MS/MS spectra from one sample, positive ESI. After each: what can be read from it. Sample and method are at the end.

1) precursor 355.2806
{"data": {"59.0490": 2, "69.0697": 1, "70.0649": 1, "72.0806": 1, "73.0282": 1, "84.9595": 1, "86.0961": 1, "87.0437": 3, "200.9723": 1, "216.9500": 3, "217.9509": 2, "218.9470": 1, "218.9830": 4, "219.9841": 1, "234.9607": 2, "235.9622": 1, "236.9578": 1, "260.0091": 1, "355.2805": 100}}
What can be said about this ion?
Low-mass fragments fit 87.0437 C4H7O2+, 86.0961 C5H12N+, 73.0282 C3H5O2+, 72.0806 C4H10N+, 70.0649 C4H8N+, 69.0697 C5H9+, 59.0490 C3H7O+. Formula: undetermined. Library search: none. Observed at 340 s.

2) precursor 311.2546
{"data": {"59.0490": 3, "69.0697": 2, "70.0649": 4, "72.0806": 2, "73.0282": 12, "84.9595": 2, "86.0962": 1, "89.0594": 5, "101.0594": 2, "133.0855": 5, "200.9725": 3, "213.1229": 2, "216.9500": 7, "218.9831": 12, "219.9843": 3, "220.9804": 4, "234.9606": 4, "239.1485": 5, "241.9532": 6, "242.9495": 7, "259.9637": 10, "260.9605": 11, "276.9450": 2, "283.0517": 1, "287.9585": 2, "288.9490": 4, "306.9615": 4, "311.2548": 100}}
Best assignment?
Low-mass fragments fit 133.0855 C6H13O3+, 101.0594 C5H9O2+, 89.0594 C4H9O2+, 86.0962 C5H12N+, 73.0282 C3H5O2+, 72.0806 C4H10N+, 70.0649 C4H8N+, 69.0697 C5H9+, 59.0490 C3H7O+. Formula: undetermined. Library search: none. Observed at 340 s.

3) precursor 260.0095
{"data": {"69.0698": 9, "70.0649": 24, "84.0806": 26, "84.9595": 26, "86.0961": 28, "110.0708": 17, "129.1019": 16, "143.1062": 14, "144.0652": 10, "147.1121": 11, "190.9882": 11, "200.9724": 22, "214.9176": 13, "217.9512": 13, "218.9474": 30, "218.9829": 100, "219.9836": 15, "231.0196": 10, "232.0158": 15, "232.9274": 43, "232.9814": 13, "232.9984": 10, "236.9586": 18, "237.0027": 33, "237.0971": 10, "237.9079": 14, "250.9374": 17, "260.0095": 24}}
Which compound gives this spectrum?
Neutral losses: HCN to 232.9984, CO to 232.0158. Formula: undetermined. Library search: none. Observed at 341 s.

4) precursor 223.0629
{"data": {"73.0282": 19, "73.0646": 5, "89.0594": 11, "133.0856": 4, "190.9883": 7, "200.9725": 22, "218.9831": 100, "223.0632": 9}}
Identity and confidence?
Low-mass fragments fit 89.0594 C4H9O2+, 73.0282 C3H5O2+. Formula: undetermined. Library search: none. Observed at 341 s.

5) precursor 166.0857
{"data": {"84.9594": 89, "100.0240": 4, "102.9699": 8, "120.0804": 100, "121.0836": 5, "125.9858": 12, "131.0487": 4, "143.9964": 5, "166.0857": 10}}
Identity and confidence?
[M+H]+ of C9H11NO2, probably Phenylalanine, NC(Cc1ccccc1)C(=O)O. Observed at 341 s.

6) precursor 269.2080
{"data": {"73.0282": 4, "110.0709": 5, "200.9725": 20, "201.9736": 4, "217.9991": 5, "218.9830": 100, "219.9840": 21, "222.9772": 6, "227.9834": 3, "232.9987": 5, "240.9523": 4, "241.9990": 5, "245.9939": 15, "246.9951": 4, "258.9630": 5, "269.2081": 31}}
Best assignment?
Best ion formula, uncertain: C14H30NaO3+. Another ion of the same compound would help confirm this. Much of the strong signal is not assigned to this ion. Observed at 341 s.

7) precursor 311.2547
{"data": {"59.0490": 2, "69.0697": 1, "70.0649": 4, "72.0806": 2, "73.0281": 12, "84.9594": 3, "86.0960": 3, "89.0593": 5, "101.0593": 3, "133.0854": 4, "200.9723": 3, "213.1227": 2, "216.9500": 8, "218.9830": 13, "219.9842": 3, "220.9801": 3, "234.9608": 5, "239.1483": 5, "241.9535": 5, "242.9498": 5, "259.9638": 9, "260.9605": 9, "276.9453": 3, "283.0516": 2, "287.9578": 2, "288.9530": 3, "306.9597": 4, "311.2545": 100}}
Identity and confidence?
Low-mass fragments fit 133.0854 C6H13O3+, 101.0593 C5H9O2+, 89.0593 C4H9O2+, 86.0960 C5H12N+, 73.0281 C3H5O2+, 72.0806 C4H10N+, 70.0649 C4H8N+, 69.0697 C5H9+, 59.0490 C3H7O+. Formula: undetermined. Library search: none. Observed at 341 s.

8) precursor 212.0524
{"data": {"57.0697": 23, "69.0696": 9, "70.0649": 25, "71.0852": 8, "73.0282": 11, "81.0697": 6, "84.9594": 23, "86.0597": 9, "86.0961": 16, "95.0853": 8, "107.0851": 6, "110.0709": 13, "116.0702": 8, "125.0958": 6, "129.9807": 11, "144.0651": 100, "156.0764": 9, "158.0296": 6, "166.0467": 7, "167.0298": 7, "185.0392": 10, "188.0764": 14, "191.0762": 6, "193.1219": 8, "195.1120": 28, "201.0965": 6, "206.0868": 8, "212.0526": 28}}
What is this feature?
Likely formula C7H11NO5 ([M+Na]+, ion C7H11NNaO5+). Likely class: Carboxylic acids and derivatives. Estimated probability 0.86. Observed at 341 s.
Assigned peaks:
  57.0697 C4H9+
  69.0696 C5H9+
  70.0649 C4H8N+
  71.0852 C5H11+
  73.0282 C3H5O2+
  81.0697 C6H9+
  86.0597 C4H8NO+
  116.0702 C5H10NO2+ (C2HNaO3 lost)
  144.0651 C6H10NO3+ (CHNaO2 lost)
  166.0467 C6H9NNaO3+ (CH2O2 lost)
  212.0526 precursor

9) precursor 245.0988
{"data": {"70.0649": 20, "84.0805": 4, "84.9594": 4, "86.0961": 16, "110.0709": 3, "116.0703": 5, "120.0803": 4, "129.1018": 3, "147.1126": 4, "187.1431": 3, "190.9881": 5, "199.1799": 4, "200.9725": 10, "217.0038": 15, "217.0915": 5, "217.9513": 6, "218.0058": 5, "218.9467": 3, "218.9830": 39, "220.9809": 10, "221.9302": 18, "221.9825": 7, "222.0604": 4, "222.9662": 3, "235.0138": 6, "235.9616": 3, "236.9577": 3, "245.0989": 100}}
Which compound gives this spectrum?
Low-mass fragments fit 129.1018 C6H13N2O+, 120.0803 C8H10N+, 116.0703 C5H10NO2+, 110.0709 C5H8N3+, 86.0961 C5H12N+, 84.0805 C5H10N+, 70.0649 C4H8N+. Formula: undetermined. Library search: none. Observed at 341 s.

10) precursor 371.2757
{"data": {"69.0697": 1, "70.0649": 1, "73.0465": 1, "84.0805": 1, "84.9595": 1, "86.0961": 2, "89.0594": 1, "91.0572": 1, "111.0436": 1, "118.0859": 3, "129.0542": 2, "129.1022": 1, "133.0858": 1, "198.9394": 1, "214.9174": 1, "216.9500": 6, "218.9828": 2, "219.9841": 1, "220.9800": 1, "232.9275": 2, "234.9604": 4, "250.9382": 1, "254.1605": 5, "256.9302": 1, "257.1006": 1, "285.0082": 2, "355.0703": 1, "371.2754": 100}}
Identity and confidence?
Low-mass fragments fit 133.0858 C6H13O3+, 129.1022 C6H13N2O+, 129.0542 C6H9O3+, 118.0859 C5H12NO2+, 111.0436 C6H7O2+, 89.0594 C4H9O2+, 86.0961 C5H12N+, 84.0805 C5H10N+, 70.0649 C4H8N+, 69.0697 C5H9+. Formula: undetermined. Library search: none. Observed at 341 s.

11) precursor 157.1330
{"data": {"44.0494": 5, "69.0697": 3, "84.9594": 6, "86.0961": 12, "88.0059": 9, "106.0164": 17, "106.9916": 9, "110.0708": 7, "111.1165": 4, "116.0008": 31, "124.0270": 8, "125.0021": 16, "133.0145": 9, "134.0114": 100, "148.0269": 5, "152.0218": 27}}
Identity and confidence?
Best ion formula, uncertain: C8H17N2O+. This spectrum alone may not be enough to confirm it. Much of the strong signal is not assigned to this ion. Observed at 341 s.

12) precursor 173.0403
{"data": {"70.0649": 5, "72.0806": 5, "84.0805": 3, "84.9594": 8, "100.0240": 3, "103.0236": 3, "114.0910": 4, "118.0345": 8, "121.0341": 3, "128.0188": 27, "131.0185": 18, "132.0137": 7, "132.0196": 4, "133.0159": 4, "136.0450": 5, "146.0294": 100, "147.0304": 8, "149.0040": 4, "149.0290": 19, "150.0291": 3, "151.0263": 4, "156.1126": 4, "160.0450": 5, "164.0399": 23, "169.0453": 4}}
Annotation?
Probably not a sample metabolite as such: magnesium adduct ion, MgC4H9N2O4+. Estimated probability 0.68. Observed at 341 s.

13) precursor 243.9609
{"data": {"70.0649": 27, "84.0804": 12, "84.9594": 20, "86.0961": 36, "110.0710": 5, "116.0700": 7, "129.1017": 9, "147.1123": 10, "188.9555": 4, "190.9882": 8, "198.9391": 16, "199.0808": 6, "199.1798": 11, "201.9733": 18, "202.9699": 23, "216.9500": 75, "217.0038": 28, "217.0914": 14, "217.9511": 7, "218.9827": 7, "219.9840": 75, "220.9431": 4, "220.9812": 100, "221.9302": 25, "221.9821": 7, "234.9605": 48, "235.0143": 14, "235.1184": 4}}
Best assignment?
Reads as inorganic or metal-containing ion. Estimated probability 0.80. Observed at 342 s.

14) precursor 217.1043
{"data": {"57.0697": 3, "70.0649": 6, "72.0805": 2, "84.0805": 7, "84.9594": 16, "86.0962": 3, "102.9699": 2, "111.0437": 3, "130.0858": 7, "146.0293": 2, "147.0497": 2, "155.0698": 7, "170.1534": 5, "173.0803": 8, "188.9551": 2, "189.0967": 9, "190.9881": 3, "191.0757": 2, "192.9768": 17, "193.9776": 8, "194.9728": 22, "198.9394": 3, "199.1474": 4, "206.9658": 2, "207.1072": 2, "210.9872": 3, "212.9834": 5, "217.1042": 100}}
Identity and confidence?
Low-mass fragments fit 173.0803 C8H13O4+, 86.0962 C5H12N+, 84.0805 C5H10N+, 72.0805 C4H10N+, 70.0649 C4H8N+, 57.0697 C4H9+. Formula: undetermined. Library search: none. Observed at 342 s.

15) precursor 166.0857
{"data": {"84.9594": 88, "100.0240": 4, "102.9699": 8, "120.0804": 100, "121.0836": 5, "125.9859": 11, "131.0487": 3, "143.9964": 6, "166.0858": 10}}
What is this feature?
[M+H]+ of C9H11NO2, probably Phenylalanine, NC(Cc1ccccc1)C(=O)O. Estimated probability 0.82. Observed at 342 s.
Ranked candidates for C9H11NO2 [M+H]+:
  Phenylalanine, NC(Cc1ccccc1)C(=O)O (0.82)
  none of these (0.18)
Assigned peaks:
  120.0804 C8H10N+ phenylalanine immonium
  166.0858 precursor

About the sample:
Organism or sample type: Archangium primigenium
Mass spectrometer: Orbitrap Fusion
Sample: method: Orbitrap Fusion
Dataset: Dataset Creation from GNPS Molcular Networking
Keywords: Archangium
MassIVE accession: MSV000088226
